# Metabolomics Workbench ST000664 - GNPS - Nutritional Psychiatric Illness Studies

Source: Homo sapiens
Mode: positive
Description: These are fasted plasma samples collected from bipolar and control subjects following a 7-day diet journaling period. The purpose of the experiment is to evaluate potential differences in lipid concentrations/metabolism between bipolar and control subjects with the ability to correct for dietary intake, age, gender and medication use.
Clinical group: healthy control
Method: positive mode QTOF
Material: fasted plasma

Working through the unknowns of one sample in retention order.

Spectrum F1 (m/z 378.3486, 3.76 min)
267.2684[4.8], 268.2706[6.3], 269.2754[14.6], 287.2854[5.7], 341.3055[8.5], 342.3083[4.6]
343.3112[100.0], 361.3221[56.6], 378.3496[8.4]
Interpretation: Precursor loses NH3 to 361.3221, H2O + NH3 to 343.3112. Tentative formulas, best first: C23H44N3O+, score 0.85. If right, neutral C23H43N3O, [M+H]+. Under C23H44N3O+: main product ions: 361.3221 C23H41N2O+, 343.3112 C23H39N2+, 267.2684 C18H35O+.

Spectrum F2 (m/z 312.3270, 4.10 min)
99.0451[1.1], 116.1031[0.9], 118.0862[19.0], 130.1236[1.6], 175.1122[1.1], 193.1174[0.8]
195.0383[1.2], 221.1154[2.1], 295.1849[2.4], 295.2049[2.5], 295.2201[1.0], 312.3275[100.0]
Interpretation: Fragments with one fitting formula: 130.1236 C7H16NO+, 99.0451 C5H7O2+.

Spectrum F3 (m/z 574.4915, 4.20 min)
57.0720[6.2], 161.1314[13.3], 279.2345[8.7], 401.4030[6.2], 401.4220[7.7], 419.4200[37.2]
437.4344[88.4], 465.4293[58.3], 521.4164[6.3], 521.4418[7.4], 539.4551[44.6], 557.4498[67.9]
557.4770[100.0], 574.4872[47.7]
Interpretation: Precursor loses H2O + NH3 to 539.4551.

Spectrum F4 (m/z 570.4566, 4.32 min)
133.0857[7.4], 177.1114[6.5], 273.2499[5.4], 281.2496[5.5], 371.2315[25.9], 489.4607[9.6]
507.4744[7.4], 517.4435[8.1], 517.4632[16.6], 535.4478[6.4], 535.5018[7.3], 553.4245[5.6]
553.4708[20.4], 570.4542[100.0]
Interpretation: Unknown.

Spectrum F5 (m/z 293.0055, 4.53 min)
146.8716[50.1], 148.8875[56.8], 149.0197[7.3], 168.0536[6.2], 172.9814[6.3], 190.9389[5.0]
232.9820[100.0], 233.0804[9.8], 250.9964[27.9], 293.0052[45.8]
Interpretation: Likely inorganic or metal-containing ion. Confidence 0.80.

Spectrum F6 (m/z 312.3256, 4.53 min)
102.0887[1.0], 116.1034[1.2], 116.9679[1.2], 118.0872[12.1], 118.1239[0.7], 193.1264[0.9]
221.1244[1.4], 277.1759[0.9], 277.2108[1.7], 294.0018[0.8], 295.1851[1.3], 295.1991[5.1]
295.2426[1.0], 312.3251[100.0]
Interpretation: Tentative composition C20H42NO+. The call may need more than this one scan.

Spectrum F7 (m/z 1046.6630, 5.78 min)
669.4672[5.7], 778.5322[6.1], 793.4794[11.2] [C36H73O18+], 802.5398[4.8], 852.5198[17.2], 852.5557[100.0] [C39H82NO18+ loss of C13H15Na]
852.6050[9.8], 1046.6649[90.8] [C52H97NNaO18+ (precursor)]
Interpretation: Tentative composition C52H97NNaO18+. This ion alone may not settle the call. Confidence 0.77.

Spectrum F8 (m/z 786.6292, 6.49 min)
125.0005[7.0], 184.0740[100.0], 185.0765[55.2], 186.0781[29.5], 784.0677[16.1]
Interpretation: Tentative composition C45H87NO7P+. What was isolated is the M+2 isotope of that ion.

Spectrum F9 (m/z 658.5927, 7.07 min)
339.2907[5.9] [C21H39O3+], 341.3053[7.8] [C21H41O3+], 605.5495[100.0] [C39H73O4+ loss of 2 H2O + NH3], 623.5609[20.3] [C39H75O5+ loss of H2O + NH3], 641.5702[14.3] [C39H77O6+ loss of NH3], 658.5924[5.8] [C39H80NO6+ (precursor)]
Interpretation: Tentative composition C39H80NO6+.

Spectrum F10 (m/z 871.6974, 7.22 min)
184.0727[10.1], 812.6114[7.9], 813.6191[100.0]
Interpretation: Tentative composition C50H97NO8P+. What was isolated is the M+1 isotope of that ion.

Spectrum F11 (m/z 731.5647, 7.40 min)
184.0735[29.9] [C5H15NO4P+], 337.2751[7.7] [C21H37O3+], 338.2779[12.6], 339.2839[12.3], 340.2828[4.9], 393.2950[7.7]
394.3024[4.8], 589.5565[7.8], 590.5592[100.0]
Interpretation: Tentatively the lipid PE-Cer 38:2;O3 (C40H79N2O7P, [M+H]+). Confidence 0.59.

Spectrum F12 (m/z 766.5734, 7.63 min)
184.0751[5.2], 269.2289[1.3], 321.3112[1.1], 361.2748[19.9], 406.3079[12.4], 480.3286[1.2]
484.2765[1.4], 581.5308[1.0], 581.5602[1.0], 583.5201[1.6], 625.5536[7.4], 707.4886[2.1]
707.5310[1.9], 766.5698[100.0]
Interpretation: Precursor loses C2H8NO4P to 625.5536. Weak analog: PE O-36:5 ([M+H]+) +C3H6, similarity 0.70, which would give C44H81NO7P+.

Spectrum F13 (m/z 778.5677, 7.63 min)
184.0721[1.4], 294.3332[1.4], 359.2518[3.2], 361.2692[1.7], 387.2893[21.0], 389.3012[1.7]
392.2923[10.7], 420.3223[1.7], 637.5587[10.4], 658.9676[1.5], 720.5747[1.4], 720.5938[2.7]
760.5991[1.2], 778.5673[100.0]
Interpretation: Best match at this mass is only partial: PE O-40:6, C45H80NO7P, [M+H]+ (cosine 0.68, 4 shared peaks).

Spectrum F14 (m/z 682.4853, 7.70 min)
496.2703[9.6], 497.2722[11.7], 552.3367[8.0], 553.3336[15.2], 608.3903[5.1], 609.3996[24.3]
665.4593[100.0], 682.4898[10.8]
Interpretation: Tentative composition C42H67NO4P+. What was isolated is the M+2 isotope of that ion. Confidence 0.69.

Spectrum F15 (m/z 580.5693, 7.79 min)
236.2375[5.0] [C16H30N+], 250.2520[15.0] [C17H32N+], 264.2661[37.6], 282.2816[5.1] [C18H36NO+], 292.3015[7.1] [C20H38N+], 544.5462[7.9] [C37H70NO+ loss of 2 H2O]
562.5564[100.0] [C37H72NO2+ loss of H2O]
Interpretation: Tentatively the lipid Cer 37:1;O2 (C37H73NO3, [M+H]+). Confidence 0.70.

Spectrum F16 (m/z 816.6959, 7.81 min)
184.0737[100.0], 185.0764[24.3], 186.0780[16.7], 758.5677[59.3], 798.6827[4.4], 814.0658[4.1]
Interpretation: Tentative composition C46H95N3O6P+. This ion alone may not settle the call.

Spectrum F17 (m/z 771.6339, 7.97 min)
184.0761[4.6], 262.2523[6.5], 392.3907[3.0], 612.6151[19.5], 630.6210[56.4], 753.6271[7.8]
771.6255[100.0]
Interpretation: Precursor loses H2O to 753.6271, C2H8NO4P to 630.6210.

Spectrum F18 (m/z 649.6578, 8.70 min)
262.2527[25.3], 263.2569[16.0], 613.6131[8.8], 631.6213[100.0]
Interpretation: Tentative composition C42H85N2O2+. This ion alone may not settle the call.

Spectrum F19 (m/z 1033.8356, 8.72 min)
282.2792[5.3] [C18H36NO+], 308.2949[56.6] [C20H38NO+], 310.3103[20.4] [C20H40NO+], 609.5249[13.9], 611.5399[25.5], 748.5261[7.4] [C43H75NO7P+]
750.5387[4.1], 839.6777[5.6], 1016.8087[100.0] [C61H111NO8P+ loss of NH3]
Interpretation: Tentative composition C61H114N2O8P+. Confidence 0.65.
Possible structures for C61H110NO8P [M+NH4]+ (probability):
  CCC=CCC=CCC=CCC=CCC=CCCCCCCCCCCCCCCCCCCCCCC(=O)OCC(O)COP(=O)(O)OCCNC(=O)CCCCCCCCCC=CCCCCCC 14%
  CCCCC=CCCCCCCCCCCCCOCC(COP(=O)(O)OCCNC(=O)CCCCCCCCCC=CCCCCCC)OC(=O)CCCC=CCC=CCC=CCC=CCCCCC 12%
  none of these 74%

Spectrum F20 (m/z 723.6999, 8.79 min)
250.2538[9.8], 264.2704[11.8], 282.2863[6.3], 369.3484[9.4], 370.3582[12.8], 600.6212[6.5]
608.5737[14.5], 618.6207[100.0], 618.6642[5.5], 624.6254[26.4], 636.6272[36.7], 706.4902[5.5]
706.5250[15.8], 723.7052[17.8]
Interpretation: Tentative formulas, best first: C45H91N2O4+, score 0.16.

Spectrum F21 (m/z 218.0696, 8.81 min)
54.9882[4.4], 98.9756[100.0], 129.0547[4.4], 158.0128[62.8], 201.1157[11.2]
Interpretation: Probably not a sample metabolite as such: calcium adduct ion, CaC7H16NO4+. Confidence 0.62.

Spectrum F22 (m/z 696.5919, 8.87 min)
293.2091[9.2], 369.3513[58.9] [C27H45+], 579.5449[7.8], 581.5429[100.0], 679.4668[6.9], 679.5782[6.9]
696.6005[4.3] [C45H78NO4+ (precursor)]
Interpretation: Tentative composition C45H78NO4+. Likely class: Steroids and steroid derivatives. A better scan would help confirm this. Confidence 0.72.

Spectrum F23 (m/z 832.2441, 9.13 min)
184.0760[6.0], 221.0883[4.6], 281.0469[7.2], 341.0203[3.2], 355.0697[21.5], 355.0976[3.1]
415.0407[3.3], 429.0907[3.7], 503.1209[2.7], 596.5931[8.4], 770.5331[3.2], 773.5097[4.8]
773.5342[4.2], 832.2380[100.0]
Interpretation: Likely siloxane background ion. A better scan would help confirm this. Confidence 0.93.

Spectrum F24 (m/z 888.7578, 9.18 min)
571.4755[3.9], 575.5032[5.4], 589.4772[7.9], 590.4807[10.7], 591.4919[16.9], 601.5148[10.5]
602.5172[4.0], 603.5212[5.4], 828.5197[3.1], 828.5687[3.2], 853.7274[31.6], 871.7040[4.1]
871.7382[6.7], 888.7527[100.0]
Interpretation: Precursor loses NH3 to 871.7382, H2O + NH3 to 853.7274.

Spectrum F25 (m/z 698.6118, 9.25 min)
341.3048[4.4] [C21H41O3+], 360.3519[7.4], 367.3336[7.9], 369.3519[100.0] [C27H45+], 640.6283[14.6], 647.5750[7.9]
681.6069[6.5], 698.6060[68.0] [C45H80NO4+ (precursor)]
Interpretation: Tentative composition C45H80NO4+. A better scan would help confirm this. Confidence 0.54.

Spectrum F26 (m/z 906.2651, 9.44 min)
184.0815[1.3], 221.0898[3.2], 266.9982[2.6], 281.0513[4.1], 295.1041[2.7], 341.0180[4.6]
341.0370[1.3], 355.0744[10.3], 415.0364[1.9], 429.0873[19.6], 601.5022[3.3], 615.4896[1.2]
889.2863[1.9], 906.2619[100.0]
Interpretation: Likely siloxane background ion. Confidence 0.95.

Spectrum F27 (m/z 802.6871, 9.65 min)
184.0710[3.2], 264.2706[3.9] [C18H34N+], 493.4168[2.4] [C30H55NO4+•], 502.4974[3.5] [C34H64NO+], 503.4070[5.3], 505.4275[7.2] [C32H57O4+]
522.5233[6.3] [C34H68NO2+], 540.5358[2.9] [C34H70NO3+], 545.4569[4.8] [C35H61O4+], 547.4733[2.7] [C35H63O4+], 601.5200[18.4] [C39H69O4+], 784.7499[21.8]
785.6649[3.7] [C50H89O6+ loss of NH3], 802.6888[100.0] [C50H92NO6+ (precursor)]
Interpretation: Tentative composition C50H92NO6+. Confidence 0.82.

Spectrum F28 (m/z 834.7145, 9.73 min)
184.0729[4.7], 313.2777[4.5], 523.4708[100.0] [C33H63O4+], 549.4981[4.3], 551.5024[20.6] [C35H67O4+], 561.4618[6.9]
563.4901[5.4] [C32H67O7+], 575.5048[5.4] [C37H67O4+], 603.5281[19.7], 651.5296[6.4], 775.5295[12.3], 817.6562[5.8]
817.7007[15.9], 817.7556[9.0]
Interpretation: Likely formula C51H92O7 ([M+NH4]+, ion C51H96NO7+). Confidence 0.79.

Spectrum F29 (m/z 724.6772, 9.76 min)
100.1121[32.0], 311.2550[4.2], 323.2181[6.9], 323.2559[4.3], 324.2280[5.0], 367.3286[7.1]
385.3444[6.1], 425.4015[8.4] [C27H53O3+], 453.4331[7.3] [C29H57O3+], 689.6461[100.0] [C45H85O4+ loss of H2O + NH3], 706.7100[6.4]
Interpretation: Tentative composition C45H90NO5+. Likely class: Glycerolipids. Confidence 0.76.
